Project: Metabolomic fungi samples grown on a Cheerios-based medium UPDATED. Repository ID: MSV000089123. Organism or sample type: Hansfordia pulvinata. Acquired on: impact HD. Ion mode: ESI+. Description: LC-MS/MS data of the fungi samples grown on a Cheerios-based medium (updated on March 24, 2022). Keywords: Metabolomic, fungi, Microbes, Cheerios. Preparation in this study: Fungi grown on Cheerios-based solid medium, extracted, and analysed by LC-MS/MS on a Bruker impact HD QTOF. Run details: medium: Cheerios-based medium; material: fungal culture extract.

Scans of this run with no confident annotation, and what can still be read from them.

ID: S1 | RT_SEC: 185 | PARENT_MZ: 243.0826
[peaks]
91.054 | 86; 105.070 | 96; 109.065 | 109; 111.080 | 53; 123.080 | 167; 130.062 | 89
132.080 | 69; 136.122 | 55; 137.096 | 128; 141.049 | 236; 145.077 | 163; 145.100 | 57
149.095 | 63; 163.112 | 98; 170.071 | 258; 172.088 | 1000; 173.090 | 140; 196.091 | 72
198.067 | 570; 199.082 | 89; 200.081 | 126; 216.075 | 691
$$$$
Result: Low-mass fragments fit 105.070 C8H9+, 91.054 C7H7+.

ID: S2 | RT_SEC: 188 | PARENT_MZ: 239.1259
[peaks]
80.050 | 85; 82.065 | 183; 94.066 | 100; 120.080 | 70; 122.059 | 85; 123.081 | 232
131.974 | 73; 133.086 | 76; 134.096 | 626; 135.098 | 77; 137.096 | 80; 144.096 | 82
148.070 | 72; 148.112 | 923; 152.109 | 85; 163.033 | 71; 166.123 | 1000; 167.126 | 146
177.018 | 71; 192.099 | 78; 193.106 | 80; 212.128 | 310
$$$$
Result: Tentative composition C13H19O4+. The call may need more than this one scan. Much of the strong signal is not assigned to this ion.

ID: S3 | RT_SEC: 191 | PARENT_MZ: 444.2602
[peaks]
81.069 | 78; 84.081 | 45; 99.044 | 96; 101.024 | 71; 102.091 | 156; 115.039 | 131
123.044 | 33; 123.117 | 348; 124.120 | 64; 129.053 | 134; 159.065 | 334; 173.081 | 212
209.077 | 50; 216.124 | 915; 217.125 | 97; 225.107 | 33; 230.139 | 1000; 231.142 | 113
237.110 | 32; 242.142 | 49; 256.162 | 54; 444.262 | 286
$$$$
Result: Main product ions: 230.139 C11H20NO4+, 216.124 C10H18NO4+, 173.081 C8H13O4+, 159.065 C7H11O4+, 123.117 C9H15+, 102.091 C5H12NO+. Tentative composition C22H38NO8+.
Candidates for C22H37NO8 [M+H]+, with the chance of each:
CCOC(=O)CCC(=O)OCCN1C(C)(C)CC(OC(=O)CCC(=O)OC)CC1(C)C (in silico): 0.12
other: 0.88

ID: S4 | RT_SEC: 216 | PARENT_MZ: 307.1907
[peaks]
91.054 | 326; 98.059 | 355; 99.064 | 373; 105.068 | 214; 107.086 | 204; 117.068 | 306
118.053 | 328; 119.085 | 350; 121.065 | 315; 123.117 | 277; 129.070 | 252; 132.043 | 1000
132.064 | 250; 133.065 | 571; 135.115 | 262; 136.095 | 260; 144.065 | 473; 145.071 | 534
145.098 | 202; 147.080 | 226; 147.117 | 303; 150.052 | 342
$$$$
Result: Fragments: 133.065 C9H9O+, 121.065 C8H9O+, 119.085 C9H11+, 91.054 C7H7+. Tentative composition C18H27O4+. Much of the strong signal is not assigned to this ion.

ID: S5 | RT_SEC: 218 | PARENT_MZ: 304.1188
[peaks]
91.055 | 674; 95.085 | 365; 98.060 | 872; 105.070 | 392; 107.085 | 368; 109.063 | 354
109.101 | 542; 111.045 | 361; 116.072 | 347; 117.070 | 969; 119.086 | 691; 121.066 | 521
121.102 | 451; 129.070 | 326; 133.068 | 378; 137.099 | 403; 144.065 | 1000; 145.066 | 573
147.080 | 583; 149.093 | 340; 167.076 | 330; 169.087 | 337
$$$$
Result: Fragments: 144.065 C6H10NO3+, 119.086 C9H11+, 117.070 C9H9+, 98.060 C5H8NO+. Tentative composition C16H18NO5+.

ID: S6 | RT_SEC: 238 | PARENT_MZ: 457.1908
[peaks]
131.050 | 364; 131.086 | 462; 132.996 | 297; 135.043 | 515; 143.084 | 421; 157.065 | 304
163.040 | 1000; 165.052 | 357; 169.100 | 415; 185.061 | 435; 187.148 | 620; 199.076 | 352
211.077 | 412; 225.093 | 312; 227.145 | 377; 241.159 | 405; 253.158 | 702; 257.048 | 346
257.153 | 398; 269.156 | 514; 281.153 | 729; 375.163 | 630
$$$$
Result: Formula candidates: C23H29N4O4S+, score 0.13. Low-mass fragments fit 131.086 C10H11+.

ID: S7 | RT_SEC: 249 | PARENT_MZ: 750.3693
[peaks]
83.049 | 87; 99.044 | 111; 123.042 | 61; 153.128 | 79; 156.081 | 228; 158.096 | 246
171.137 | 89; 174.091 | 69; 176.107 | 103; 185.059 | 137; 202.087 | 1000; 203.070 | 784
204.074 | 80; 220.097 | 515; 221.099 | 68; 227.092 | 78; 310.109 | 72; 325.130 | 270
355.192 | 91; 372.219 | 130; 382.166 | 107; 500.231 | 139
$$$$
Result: Formula candidates: C38H56NO14+, score 0.30. Low-mass fragments fit 158.096 C11H12N+, 156.081 C11H10N+, 153.128 C10H17O+.

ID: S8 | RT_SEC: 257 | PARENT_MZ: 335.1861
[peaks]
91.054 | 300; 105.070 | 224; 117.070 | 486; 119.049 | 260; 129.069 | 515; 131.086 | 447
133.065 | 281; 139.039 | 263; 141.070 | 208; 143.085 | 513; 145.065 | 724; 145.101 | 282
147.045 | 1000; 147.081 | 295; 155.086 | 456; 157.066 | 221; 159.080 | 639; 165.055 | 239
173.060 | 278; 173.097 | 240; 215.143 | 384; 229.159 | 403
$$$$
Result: Peaks explained: 147.045 C9H7O2+, 145.065 C10H9O+. Ion C19H27O5+, likely [M+H]+ of C19H26O5; structure open.

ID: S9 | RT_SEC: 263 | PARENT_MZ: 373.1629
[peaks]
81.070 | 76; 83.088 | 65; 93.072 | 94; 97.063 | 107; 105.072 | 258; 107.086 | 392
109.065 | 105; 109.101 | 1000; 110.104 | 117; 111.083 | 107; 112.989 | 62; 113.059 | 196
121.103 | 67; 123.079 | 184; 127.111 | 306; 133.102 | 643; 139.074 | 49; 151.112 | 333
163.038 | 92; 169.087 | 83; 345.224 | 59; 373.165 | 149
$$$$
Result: Low-mass fragments fit 133.102 C10H13+, 109.101 C8H13+, 107.086 C8H11+, 81.070 C6H9+.

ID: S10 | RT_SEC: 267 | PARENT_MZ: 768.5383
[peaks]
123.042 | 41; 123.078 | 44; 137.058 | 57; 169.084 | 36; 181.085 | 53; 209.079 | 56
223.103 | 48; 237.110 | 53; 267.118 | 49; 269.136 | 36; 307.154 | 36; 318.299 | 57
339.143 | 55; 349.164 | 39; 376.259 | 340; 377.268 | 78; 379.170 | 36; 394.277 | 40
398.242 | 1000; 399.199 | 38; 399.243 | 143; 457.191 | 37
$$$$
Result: [2M+NH4]+ of C21H33N3O3; best candidate, uncertain: CC(C)(C)C(=O)Nc1cc(NC(=O)C(C)(C)C)cc(NC(=O)C(C)(C)C)c1. This ion alone may not settle the call.

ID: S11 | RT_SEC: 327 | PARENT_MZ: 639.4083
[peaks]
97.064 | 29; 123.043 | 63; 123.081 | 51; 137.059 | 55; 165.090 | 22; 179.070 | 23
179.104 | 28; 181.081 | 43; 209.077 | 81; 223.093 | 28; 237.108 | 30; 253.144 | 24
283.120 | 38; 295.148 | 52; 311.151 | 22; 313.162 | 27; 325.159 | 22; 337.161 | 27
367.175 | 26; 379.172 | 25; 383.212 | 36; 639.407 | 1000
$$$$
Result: No confident match or formula.

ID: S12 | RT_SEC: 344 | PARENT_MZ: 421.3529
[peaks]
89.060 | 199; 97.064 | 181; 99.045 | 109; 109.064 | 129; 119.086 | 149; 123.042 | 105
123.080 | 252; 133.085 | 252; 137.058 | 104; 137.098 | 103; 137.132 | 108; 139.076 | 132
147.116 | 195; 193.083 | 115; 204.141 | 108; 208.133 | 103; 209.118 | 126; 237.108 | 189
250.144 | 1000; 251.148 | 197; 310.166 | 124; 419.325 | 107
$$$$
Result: Low-mass fragments fit 119.086 C9H11+, 99.045 C5H7O2+, 89.060 C4H9O2+. Often a marker: 89.060 (polyethylene glycol unit); isomers are possible.

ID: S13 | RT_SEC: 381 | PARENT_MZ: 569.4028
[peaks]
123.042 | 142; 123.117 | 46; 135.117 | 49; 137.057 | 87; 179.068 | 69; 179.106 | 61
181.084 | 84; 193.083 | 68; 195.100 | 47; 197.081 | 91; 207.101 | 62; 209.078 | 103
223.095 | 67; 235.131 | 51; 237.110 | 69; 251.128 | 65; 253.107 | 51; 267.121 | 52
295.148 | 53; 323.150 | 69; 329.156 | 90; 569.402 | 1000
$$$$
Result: Low-mass fragments fit 135.117 C10H15+, 123.117 C9H15+.

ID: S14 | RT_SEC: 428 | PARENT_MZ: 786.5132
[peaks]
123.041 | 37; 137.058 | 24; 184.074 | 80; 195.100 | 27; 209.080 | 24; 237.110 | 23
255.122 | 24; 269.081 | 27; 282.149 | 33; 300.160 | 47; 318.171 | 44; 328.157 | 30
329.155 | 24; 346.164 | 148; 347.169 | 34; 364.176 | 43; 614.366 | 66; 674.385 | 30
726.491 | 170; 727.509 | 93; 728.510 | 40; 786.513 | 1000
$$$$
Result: Losses from the precursor: C2H4O2 to 726.491.

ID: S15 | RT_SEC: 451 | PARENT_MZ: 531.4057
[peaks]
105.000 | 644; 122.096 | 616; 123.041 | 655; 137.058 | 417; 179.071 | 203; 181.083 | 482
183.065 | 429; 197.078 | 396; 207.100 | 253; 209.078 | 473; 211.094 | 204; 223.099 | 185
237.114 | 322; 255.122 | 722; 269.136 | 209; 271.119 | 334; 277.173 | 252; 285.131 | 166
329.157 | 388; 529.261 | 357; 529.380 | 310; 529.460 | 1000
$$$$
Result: Tentative composition C30H59O5S+. The call may need more than this one scan.
